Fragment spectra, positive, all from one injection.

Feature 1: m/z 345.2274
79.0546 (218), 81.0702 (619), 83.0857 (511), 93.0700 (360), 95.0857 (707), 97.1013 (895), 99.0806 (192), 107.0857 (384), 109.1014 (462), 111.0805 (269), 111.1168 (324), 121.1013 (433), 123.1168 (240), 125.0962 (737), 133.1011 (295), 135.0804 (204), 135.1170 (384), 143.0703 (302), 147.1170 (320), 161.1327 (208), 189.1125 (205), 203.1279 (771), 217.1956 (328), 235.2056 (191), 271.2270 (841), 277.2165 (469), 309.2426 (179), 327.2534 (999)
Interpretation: The ion is C18H33O6+. This ion alone may not settle the call. (p = 0.93). RT 562 s.
Assigned peaks: 79.0546: C6H7+ | 81.0702: C6H9+ | 83.0857: C6H11+ | 93.0700: C7H9+ | 95.0857: C7H11+ | 97.1013: C7H13+ | 99.0806: C6H11O+ | 107.0857: C8H11+ | 109.1014: C8H13+ | 111.0805: C7H11O+ | 111.1168: C8H15+ | 123.1168: C9H15+ | 125.0962: C8H13O+ | 133.1011: C10H13+ | 135.0804: C9H11O+ | 135.1170: C10H15+ | 143.0703: C7H11O3+ | 147.1170: C11H15+ (C7H18O6 lost) | 161.1327: C12H17+ (C6H16O6 lost) | 189.1125: C9H17O4+ (C9H16O2 lost) | 203.1279: C10H19O4+ (C8H14O2 lost) | 217.1956: C16H25+ (C2H8O6 lost) | 235.2056: C16H27O+ (C2H6O5 lost) | 271.2270: C16H31O3+ (C2H2O3 lost)

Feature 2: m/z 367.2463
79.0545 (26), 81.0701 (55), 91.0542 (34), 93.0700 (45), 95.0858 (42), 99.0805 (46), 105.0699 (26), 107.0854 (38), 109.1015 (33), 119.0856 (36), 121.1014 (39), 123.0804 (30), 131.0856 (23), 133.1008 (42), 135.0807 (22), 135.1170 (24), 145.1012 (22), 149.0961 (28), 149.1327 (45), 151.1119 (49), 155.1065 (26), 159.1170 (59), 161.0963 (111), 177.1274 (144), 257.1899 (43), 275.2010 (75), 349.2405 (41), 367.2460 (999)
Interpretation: Fragments with one fitting formula: 159.1170 C12H15+, 155.1065 C9H15O2+, 151.1119 C10H15O+, 149.1327 C11H17+, 149.0961 C10H13O+, 145.1012 C11H13+, 135.1170 C10H15+, 135.0807 C9H11O+, 131.0856 C10H11+, 123.0804 C8H11O+, 119.0856 C9H11+, 109.1015 C8H13+, 107.0854 C8H11+, 105.0699 C8H9+, 99.0805 C6H11O+, 95.0858 C7H11+, 93.0700 C7H9+, 91.0542 C7H7+, 81.0701 C6H9+, 79.0545 C6H7+. RT 563 s.

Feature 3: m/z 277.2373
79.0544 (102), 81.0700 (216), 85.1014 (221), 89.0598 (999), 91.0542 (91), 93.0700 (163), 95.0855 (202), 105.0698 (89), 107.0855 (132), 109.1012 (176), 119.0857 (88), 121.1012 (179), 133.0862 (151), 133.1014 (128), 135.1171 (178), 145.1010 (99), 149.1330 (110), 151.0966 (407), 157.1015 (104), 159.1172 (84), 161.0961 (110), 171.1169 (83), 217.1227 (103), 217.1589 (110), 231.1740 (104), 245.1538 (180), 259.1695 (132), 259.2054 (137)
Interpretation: Tentatively 2-[2-(2-nonoxyethoxy)ethoxy]ethanol, CCCCCCCCCOCCOCCOCCO (C15H32O4, [M+H]+). (p = 0.62). RT 566 s.
Structure candidates for C15H32O4 [M+H]+, most likely first: 62% 2-[2-(2-nonoxyethoxy)ethoxy]ethanol, CCCCCCCCCOCCOCCOCCO | 38% not listed
Assigned peaks: 79.0544: C6H7+ (C9H26O4 lost) | 81.0700: C6H9+ (C9H24O4 lost) | 85.1014: C6H13+ (C9H20O4 lost) | 91.0542: C7H7+ (C8H26O4 lost) | 93.0700: C7H9+ (C8H24O4 lost) | 95.0855: C7H11+ (C8H22O4 lost) | 105.0698: C8H9+ (C7H24O4 lost) | 107.0855: C8H11+ (C7H22O4 lost) | 109.1012: C8H13+ (C7H20O4 lost) | 119.0857: C9H11+ (C6H22O4 lost) | 133.1014: C10H13+ (C5H20O4 lost) | 135.1171: C10H15+ (C5H18O4 lost) | 149.1330: C11H17+ (C4H16O4 lost) | 151.0966: C6H15O4+ (C9H18 lost)

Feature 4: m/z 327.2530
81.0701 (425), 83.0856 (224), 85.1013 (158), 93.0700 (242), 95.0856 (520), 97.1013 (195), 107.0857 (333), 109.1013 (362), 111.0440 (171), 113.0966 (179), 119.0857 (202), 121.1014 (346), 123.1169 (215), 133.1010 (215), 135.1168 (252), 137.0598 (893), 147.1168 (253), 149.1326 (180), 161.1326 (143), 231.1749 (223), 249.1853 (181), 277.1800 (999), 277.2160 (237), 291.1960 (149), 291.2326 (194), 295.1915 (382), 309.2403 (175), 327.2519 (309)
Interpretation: Likely formula C19H34O4 ([M+H]+, ion C19H35O4+). (p = 0.81). RT 569 s.
Assigned peaks: 81.0701: C6H9+ | 83.0856: C6H11+ | 85.1013: C6H13+ | 93.0700: C7H9+ | 95.0856: C7H11+ | 97.1013: C7H13+ | 107.0857: C8H11+ | 109.1013: C8H13+ | 111.0440: C6H7O2+ | 113.0966: C7H13O+ | 119.0857: C9H11+ | 123.1169: C9H15+ | 133.1010: C10H13+ (C9H22O4 lost) | 135.1168: C10H15+ (C9H20O4 lost) | 137.0598: C8H9O2+ (C11H26O2 lost) | 147.1168: C11H15+ (C8H20O4 lost) | 149.1326: C11H17+ (C8H18O4 lost) | 161.1326: C12H17+ (C7H18O4 lost) | 231.1749: C16H23O+ (C3H12O3 lost) | 249.1853: C16H25O2+ (C3H10O2 lost) | 277.2160: C18H29O2+ (CH6O2 lost) | 291.2326: C19H31O2+ (2 H2O lost) | 327.2519: C19H35O4+ precursor

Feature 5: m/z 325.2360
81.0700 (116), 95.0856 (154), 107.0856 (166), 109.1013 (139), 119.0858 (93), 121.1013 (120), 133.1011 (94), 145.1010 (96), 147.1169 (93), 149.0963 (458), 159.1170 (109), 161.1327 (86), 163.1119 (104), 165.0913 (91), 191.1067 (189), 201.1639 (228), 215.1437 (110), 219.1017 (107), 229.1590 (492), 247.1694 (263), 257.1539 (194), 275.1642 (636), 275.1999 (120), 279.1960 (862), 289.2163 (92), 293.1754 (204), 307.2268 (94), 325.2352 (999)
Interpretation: Losses from the precursor: H2O to 307.2268. Fragments with one fitting formula: 165.0913 C10H13O2+, 163.1119 C11H15O+, 161.1327 C12H17+, 149.0963 C10H13O+, 147.1169 C11H15+, 133.1011 C10H13+, 119.0858 C9H11+, 109.1013 C8H13+, 107.0856 C8H11+, 95.0856 C7H11+, 81.0700 C6H9+. RT 570 s.

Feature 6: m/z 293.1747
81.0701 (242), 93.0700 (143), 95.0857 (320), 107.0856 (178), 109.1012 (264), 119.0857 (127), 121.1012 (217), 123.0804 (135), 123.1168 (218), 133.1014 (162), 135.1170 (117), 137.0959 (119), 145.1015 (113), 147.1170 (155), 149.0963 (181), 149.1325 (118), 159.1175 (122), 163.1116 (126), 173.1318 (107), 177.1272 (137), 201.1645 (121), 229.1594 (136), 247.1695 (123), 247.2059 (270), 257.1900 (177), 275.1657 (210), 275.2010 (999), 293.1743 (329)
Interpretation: The ion is C17H25O4+. (p = 0.99). RT 571 s.
Assigned peaks: 81.0701: C6H9+ | 93.0700: C7H9+ | 95.0857: C7H11+ (C10H14O4 lost) | 107.0856: C8H11+ (C9H14O4 lost) | 109.1012: C8H13+ (C9H12O4 lost) | 119.0857: C9H11+ (C8H14O4 lost) | 123.0804: C8H11O+ (C9H14O3 lost) | 123.1168: C9H15+ (C8H10O4 lost) | 133.1014: C10H13+ (C7H12O4 lost) | 135.1170: C10H15+ (C7H10O4 lost) | 137.0959: C9H13O+ (C8H12O3 lost) | 145.1015: C11H13+ (C6H12O4 lost) | 147.1170: C11H15+ (C6H10O4 lost) | 149.0963: C10H13O+ (C7H12O3 lost) | 149.1325: C11H17+ (C6H8O4 lost) | 159.1175: C12H15+ (C5H10O4 lost) | 163.1116: C11H15O+ (C6H10O3 lost) | 173.1318: C13H17+ (C4H8O4 lost) | 177.1272: C12H17O+ (C5H8O3 lost) | 201.1645: C15H21+ (C2H4O4 lost) | 229.1594: C16H21O+ (CH2O2 + H2O lost) | 247.1695: C16H23O2+ (CH2O2 lost) | 293.1743: C17H25O4+ precursor

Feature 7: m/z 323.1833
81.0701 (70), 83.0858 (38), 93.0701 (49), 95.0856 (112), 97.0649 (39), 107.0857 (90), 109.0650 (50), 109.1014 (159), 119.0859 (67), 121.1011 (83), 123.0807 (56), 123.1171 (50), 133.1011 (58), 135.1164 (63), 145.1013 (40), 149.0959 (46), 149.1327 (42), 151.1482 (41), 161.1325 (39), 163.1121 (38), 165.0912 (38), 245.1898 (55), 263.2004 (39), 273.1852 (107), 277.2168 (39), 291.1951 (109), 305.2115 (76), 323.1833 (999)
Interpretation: Tentative composition C16H28NaO5+. This ion alone may not settle the call. (p = 0.80). RT 572 s.
Assigned peaks: 81.0701: C6H9+ | 83.0858: C6H11+ | 93.0701: C7H9+ | 95.0856: C7H11+ | 97.0649: C6H9O+ | 107.0857: C8H11+ | 109.0650: C7H9O+ | 109.1014: C8H13+ | 119.0859: C9H11+ | 123.0807: C8H11O+ | 123.1171: C9H15+ | 133.1011: C10H13+ (C6H15NaO5 lost) | 135.1164: C10H15+ (C6H13NaO5 lost) | 145.1013: C11H13+ (C5H15NaO5 lost) | 149.0959: C10H13O+ (C6H15NaO4 lost) | 149.1327: C11H17+ (C5H11NaO5 lost) | 151.1482: C11H19+ (C5H9NaO5 lost) | 161.1325: C12H17+ (C4H11NaO5 lost) | 163.1121: C11H15O+ (C5H13NaO4 lost) | 165.0912: C10H13O2+ (C6H15NaO3 lost) | 323.1833: C16H28NaO5+ precursor

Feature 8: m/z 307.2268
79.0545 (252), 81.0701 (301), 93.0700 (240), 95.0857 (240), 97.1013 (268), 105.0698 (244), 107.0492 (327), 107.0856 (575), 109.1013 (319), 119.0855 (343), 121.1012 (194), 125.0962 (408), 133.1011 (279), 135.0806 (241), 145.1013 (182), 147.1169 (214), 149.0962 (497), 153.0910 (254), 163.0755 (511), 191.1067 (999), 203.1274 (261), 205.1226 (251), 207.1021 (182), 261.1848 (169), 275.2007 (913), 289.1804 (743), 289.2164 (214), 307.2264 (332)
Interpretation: The ion is C19H31O3+. This scan alone may not settle the call. (p = 0.98). RT 576 s.
Assigned peaks: 79.0545: C6H7+ | 81.0701: C6H9+ | 93.0700: C7H9+ | 95.0857: C7H11+ | 97.1013: C7H13+ | 105.0698: C8H9+ | 107.0492: C7H7O+ | 107.0856: C8H11+ | 109.1013: C8H13+ (C11H18O3 lost) | 119.0855: C9H11+ (C10H20O3 lost) | 125.0962: C8H13O+ (C11H18O2 lost) | 133.1011: C10H13+ (C9H18O3 lost) | 135.0806: C9H11O+ (C10H20O2 lost) | 145.1013: C11H13+ (C8H18O3 lost) | 147.1169: C11H15+ (C8H16O3 lost) | 149.0962: C10H13O+ (C9H18O2 lost) | 153.0910: C9H13O2+ (C10H18O lost) | 163.0755: C10H11O2+ (C9H20O lost) | 191.1067: C12H15O2+ (C7H16O lost) | 205.1226: C13H17O2+ (C6H14O lost) | 207.1021: C12H15O3+ (C7H16 lost) | 261.1848: C17H25O2+ (C2H6O lost) | 275.2007: C18H27O2+ (CH4O lost) | 289.2164: C19H29O2+ (H2O lost) | 307.2264: C19H31O3+ precursor

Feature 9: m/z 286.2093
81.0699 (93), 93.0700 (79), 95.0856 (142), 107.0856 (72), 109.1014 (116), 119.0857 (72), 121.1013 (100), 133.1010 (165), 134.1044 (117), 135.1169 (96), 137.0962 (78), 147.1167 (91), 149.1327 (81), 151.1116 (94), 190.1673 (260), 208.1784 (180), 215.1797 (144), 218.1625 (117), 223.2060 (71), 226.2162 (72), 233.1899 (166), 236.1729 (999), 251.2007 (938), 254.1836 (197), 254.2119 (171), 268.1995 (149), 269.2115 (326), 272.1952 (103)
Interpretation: Losses from the precursor: H2O to 268.1995, CH4O to 254.1836. Fragments with one fitting formula: 81.0699 C6H9+. RT 577 s.

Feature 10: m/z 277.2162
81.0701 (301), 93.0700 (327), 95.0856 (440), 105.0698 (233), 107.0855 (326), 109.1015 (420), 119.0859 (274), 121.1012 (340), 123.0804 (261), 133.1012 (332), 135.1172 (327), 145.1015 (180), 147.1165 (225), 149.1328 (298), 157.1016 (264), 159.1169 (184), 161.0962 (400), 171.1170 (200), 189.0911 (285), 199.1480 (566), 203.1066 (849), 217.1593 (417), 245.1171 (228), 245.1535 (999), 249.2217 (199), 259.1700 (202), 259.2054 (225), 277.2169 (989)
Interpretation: The ion is C18H29O2+. (p = 1.00). RT 578 s.
Assigned peaks: 81.0701: C6H9+ (C12H20O2 lost) | 93.0700: C7H9+ (C11H20O2 lost) | 95.0856: C7H11+ (C11H18O2 lost) | 105.0698: C8H9+ (C10H20O2 lost) | 107.0855: C8H11+ (C10H18O2 lost) | 109.1015: C8H13+ (C10H16O2 lost) | 119.0859: C9H11+ (C9H18O2 lost) | 123.0804: C8H11O+ (C10H18O lost) | 133.1012: C10H13+ (C8H16O2 lost) | 135.1172: C10H15+ (C8H14O2 lost) | 145.1015: C11H13+ (C7H16O2 lost) | 147.1165: C11H15+ (C7H14O2 lost) | 149.1328: C11H17+ (C7H12O2 lost) | 159.1169: C12H15+ (C6H14O2 lost) | 161.0962: C11H13O+ (C7H16O lost) | 199.1480: C15H19+ (C3H10O2 lost) | 217.1593: C15H21O+ (C3H8O lost) | 249.2217: C17H29O+ (CO lost) | 259.2054: C18H27O+ (H2O lost) | 277.2169: C18H29O2+ precursor

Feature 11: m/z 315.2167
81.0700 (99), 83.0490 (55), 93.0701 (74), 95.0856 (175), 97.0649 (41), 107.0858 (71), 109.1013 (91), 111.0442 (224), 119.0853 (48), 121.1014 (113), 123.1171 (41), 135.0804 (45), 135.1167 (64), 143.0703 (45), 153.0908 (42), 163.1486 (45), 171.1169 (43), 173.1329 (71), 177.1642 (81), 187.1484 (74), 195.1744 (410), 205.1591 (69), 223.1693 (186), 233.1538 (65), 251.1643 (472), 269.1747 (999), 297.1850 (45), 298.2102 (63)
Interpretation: Likely formula C17H30O5 ([M+H]+, ion C17H31O5+). (p = 0.87). RT 592 s.
Assigned peaks: 81.0700: C6H9+ | 83.0490: C5H7O+ | 93.0701: C7H9+ | 95.0856: C7H11+ | 97.0649: C6H9O+ | 107.0858: C8H11+ | 109.1013: C8H13+ | 111.0442: C6H7O2+ | 119.0853: C9H11+ (C8H20O5 lost) | 123.1171: C9H15+ (C8H16O5 lost) | 135.0804: C9H11O+ (C8H20O4 lost) | 135.1167: C10H15+ (C7H16O5 lost) | 143.0703: C7H11O3+ (C10H20O2 lost) | 153.0908: C9H13O2+ (C8H18O3 lost) | 163.1486: C12H19+ (C5H12O5 lost) | 171.1169: C13H15+ (C4H16O5 lost) | 173.1329: C13H17+ (C4H14O5 lost) | 177.1642: C13H21+ (C4H10O5 lost) | 187.1484: C14H19+ (C3H12O5 lost) | 195.1744: C13H23O+ (C4H8O4 lost) | 205.1591: C14H21O+ (C3H10O4 lost) | 223.1693: C14H23O2+ (C3H8O3 lost) | 233.1538: C15H21O2+ (C2H10O3 lost) | 251.1643: C15H23O3+ (C2H8O2 lost) | 269.1747: C15H25O4+ (C2H6O lost)

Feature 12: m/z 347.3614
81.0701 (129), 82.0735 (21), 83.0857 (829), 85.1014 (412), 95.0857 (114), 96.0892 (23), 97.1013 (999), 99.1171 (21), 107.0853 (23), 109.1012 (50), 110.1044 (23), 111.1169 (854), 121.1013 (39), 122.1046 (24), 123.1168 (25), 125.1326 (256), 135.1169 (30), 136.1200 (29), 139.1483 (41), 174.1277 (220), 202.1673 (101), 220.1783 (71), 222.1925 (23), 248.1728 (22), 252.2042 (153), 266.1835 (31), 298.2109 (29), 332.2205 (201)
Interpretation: Fragments with one fitting formula: 125.1326 C9H17+, 111.1169 C8H15+, 97.1013 C7H13+, 95.0857 C7H11+, 85.1014 C6H13+, 83.0857 C6H11+, 81.0701 C6H9+. RT 593 s.

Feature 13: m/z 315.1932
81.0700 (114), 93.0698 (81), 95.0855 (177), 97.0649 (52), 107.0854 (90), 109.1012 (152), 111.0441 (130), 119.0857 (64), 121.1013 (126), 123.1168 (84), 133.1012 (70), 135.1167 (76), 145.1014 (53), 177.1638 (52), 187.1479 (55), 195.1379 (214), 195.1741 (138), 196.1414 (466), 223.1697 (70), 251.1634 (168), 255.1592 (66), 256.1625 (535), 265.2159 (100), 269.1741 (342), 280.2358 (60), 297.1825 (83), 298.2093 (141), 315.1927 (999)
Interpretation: The ion is C18H28NaO3+. This ion alone may not settle the call. RT 593 s.

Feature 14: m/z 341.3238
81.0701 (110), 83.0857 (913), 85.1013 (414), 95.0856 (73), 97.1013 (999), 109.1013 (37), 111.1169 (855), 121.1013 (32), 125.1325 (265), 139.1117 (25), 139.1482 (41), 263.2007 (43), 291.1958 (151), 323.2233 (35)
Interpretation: Likely formula C22H44S ([M+H]+, ion C22H45S+). (p = 0.84). RT 594 s.
Assigned peaks: 81.0701: C6H9+ | 83.0857: C6H11+ | 85.1013: C6H13+ | 95.0856: C7H11+ | 97.1013: C7H13+ | 111.1169: C8H15+ | 125.1325: C9H17+ | 139.1482: C10H19+

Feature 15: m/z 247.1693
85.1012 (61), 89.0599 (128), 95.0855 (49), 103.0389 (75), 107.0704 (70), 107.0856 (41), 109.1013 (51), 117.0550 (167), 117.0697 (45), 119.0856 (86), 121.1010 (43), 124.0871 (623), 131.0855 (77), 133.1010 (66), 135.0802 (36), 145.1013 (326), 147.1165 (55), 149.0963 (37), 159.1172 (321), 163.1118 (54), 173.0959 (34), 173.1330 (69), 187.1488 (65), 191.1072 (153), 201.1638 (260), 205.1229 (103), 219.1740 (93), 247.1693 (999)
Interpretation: The ion is C16H23O2+. (p = 1.00). RT 594 s.
Assigned peaks: 85.1012: C6H13+ (C10H10O2 lost) | 95.0855: C7H11+ (C9H12O2 lost) | 107.0856: C8H11+ (C8H12O2 lost) | 109.1013: C8H13+ (C8H10O2 lost) | 117.0697: C9H9+ (C7H14O2 lost) | 119.0856: C9H11+ (C7H12O2 lost) | 131.0855: C10H11+ (C6H12O2 lost) | 133.1010: C10H13+ (C6H10O2 lost) | 135.0802: C9H11O+ (C7H12O lost) | 145.1013: C11H13+ (C5H10O2 lost) | 147.1165: C11H15+ (C5H8O2 lost) | 149.0963: C10H13O+ (C6H10O lost) | 159.1172: C12H15+ (C4H8O2 lost) | 163.1118: C11H15O+ (C5H8O lost) | 173.0959: C12H13O+ (C4H10O lost) | 173.1330: C13H17+ (C3H6O2 lost) | 187.1488: C14H19+ (C2H4O2 lost) | 191.1072: C12H15O2+ (C4H8 lost) | 201.1638: C15H21+ (CH2O2 lost) | 205.1229: C13H17O2+ (C3H6 lost) | 219.1740: C15H23O+ (CO lost) | 247.1693: C16H23O2+ precursor

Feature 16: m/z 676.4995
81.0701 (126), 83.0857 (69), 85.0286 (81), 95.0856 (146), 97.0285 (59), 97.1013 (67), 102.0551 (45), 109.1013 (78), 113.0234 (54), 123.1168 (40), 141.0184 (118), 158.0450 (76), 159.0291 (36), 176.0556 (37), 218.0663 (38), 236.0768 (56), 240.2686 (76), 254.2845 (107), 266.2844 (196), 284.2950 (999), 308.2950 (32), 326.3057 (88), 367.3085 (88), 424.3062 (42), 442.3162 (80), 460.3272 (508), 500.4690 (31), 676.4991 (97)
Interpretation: Likely formula C36H69NO10 ([M+H]+, ion C36H70NO10+). (p = 0.75). RT 595 s.
Assigned peaks: 81.0701: C6H9+ | 83.0857: C6H11+ | 85.0286: C4H5O2+ | 95.0856: C7H11+ | 97.0285: C5H5O2+ | 97.1013: C7H13+ | 102.0551: C4H8NO2+ | 109.1013: C8H13+ | 113.0234: C5H5O3+ | 141.0184: C6H5O4+ | 158.0450: C6H8NO4+ | 236.0768: C8H14NO7+ | 240.2686: C16H34N+ | 254.2845: C17H36N+ | 266.2844: C18H36N+ | 284.2950: C18H38NO+ | 326.3057: C20H40NO2+ | 442.3162: C24H44NO6+ | 460.3272: C24H46NO7+ | 676.4991: C36H70NO10+ precursor

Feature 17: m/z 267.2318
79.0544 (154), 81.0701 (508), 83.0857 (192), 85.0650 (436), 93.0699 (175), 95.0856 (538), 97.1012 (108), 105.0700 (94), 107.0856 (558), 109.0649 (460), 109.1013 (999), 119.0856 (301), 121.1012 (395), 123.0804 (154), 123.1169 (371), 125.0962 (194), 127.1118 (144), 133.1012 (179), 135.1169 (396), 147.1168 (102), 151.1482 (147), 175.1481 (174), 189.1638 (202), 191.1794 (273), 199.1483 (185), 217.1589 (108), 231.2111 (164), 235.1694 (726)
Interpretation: Likely formula C17H30O2 ([M+H]+, ion C17H31O2+). (p = 0.87). RT 600 s.
Assigned peaks: 79.0544: C6H7+ (C11H24O2 lost) | 81.0701: C6H9+ (C11H22O2 lost) | 83.0857: C6H11+ (C11H20O2 lost) | 85.0650: C5H9O+ (C12H22O lost) | 93.0699: C7H9+ (C10H22O2 lost) | 95.0856: C7H11+ (C10H20O2 lost) | 97.1012: C7H13+ (C10H18O2 lost) | 105.0700: C8H9+ (C9H22O2 lost) | 107.0856: C8H11+ (C9H20O2 lost) | 109.0649: C7H9O+ (C10H22O lost) | 109.1013: C8H13+ (C9H18O2 lost) | 119.0856: C9H11+ (C8H20O2 lost) | 123.0804: C8H11O+ (C9H20O lost) | 123.1169: C9H15+ (C8H16O2 lost) | 125.0962: C8H13O+ (C9H18O lost) | 127.1118: C8H15O+ (C9H16O lost) | 133.1012: C10H13+ (C7H18O2 lost) | 135.1169: C10H15+ (C7H16O2 lost) | 151.1482: C11H19+ (C6H12O2 lost) | 189.1638: C14H21+ (C3H10O2 lost) | 191.1794: C14H23+ (C3H8O2 lost) | 231.2111: C17H27+ (2 H2O lost)

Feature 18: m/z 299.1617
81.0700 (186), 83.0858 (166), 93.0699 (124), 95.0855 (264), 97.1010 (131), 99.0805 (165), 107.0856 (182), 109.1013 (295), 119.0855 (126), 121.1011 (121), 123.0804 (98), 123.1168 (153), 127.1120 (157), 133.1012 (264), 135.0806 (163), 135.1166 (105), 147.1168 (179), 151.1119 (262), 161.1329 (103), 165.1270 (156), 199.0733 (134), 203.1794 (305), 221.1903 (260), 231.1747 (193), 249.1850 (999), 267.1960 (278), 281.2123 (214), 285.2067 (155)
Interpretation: The ion is C17H24NaO3+. This ion alone may not settle the call. (p = 0.95). RT 600 s.
Assigned peaks: 81.0700: C6H9+ | 83.0858: C6H11+ | 93.0699: C7H9+ | 95.0855: C7H11+ | 97.1010: C7H13+ | 99.0805: C6H11O+ | 107.0856: C8H11+ (C9H13NaO3 lost) | 109.1013: C8H13+ (C9H11NaO3 lost) | 119.0855: C9H11+ (C8H13NaO3 lost) | 123.0804: C8H11O+ (C9H13NaO2 lost) | 123.1168: C9H15+ (C8H9NaO3 lost) | 127.1120: C8H15O+ (C9H9NaO2 lost) | 133.1012: C10H13+ (C7H11NaO3 lost) | 135.0806: C9H11O+ (C8H13NaO2 lost) | 135.1166: C10H15+ (C7H9NaO3 lost) | 147.1168: C11H15+ (C6H9NaO3 lost) | 151.1119: C10H15O+ (C7H9NaO2 lost) | 161.1329: C12H17+ (C5H7NaO3 lost) | 165.1270: C11H17O+ (C6H7NaO2 lost) | 199.0733: C11H12NaO2+ (C6H12O lost) | 203.1794: C15H23+ (C2HNaO3 lost) | 231.1747: C16H23O+ (CHNaO2 lost)

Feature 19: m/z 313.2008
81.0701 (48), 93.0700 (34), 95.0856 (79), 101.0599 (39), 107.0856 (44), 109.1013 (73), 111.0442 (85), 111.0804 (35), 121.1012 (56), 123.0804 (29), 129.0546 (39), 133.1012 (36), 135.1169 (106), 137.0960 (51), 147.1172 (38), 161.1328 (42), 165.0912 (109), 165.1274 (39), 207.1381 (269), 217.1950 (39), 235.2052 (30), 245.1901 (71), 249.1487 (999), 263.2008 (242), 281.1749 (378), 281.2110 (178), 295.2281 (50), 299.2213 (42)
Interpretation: Likely formula C17H28O5 ([M+H]+, ion C17H29O5+). (p = 0.83). RT 601 s.
Assigned peaks: 81.0701: C6H9+ | 95.0856: C7H11+ | 107.0856: C8H11+ | 109.1013: C8H13+ | 111.0442: C6H7O2+ | 135.1169: C10H15+ (C7H14O5 lost) | 137.0960: C9H13O+ (C8H16O4 lost) | 161.1328: C12H17+ (C5H12O5 lost) | 165.0912: C10H13O2+ (C7H16O3 lost) | 207.1381: C13H19O2+ (C4H10O3 lost) | 249.1487: C15H21O3+ (C2H8O2 lost) | 281.1749: C16H25O4+ (CH4O lost)

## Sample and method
Source given for the study: environmental samples
Preparation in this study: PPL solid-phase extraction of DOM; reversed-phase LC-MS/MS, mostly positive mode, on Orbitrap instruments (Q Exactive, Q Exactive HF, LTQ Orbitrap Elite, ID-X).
Extract: PPL solid-phase extraction
Method: laboratory 1
Material: algae extract 45% in marine DOM
Data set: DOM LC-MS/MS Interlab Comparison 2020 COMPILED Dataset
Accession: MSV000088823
